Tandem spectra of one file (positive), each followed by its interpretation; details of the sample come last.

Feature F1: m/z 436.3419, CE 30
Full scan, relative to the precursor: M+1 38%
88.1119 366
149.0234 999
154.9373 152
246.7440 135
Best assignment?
Best ion formula, uncertain: C26H46NO4+. Likely class: Benzene and substituted derivatives. Confidence 0.89. It comes off at 20.2 min.
Peaks: 149.0234 C8H5O3+

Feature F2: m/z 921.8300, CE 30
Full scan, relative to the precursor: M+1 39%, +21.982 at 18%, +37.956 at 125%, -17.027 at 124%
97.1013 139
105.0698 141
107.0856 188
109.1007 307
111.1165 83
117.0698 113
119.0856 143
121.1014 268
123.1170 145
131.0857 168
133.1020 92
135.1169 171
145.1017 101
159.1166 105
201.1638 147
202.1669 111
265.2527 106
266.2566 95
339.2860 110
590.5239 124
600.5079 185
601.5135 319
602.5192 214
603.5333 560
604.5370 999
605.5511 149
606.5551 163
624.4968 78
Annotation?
Low-mass fragments fit 159.1166 C12H15+, 135.1169 C10H15+, 131.0857 C10H11+, 123.1170 C9H15+, 119.0856 C9H11+, 117.0698 C9H9+, 111.1165 C8H15+, 109.1007 C8H13+, 107.0856 C8H11+, 105.0698 C8H9+, 97.1013 C7H13+. No confident formula. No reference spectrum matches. It comes off at 20.2 min.

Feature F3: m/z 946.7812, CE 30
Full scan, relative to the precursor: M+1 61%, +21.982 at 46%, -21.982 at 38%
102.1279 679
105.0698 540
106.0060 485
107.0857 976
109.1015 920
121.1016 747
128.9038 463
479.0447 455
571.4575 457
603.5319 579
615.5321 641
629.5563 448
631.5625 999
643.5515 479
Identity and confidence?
Best ion formula, uncertain: C59H105NNaO6+. This ion alone may not settle the call. Confidence 0.54. It comes off at 20.2 min.
Peaks: 102.1279 C6H16N+; 105.0698 C8H9+; 107.0857 C8H11+; 109.1015 C8H13+; 121.1016 C9H13+; 631.5625 C39H76NaO4+

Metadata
Organism or sample type: Caenorhabditis elegans
Instrument: Thermo Orbitrap ID-X Tribrid
Medium: NGM plates with OP50, 51 mM NaCl
Method: positive mode lipidomics, C18
Genotype: wild type
Time: day 1 adult
Material: whole worms (day 1 adults)
Run details: sample source: C.Elegans tissue
Title: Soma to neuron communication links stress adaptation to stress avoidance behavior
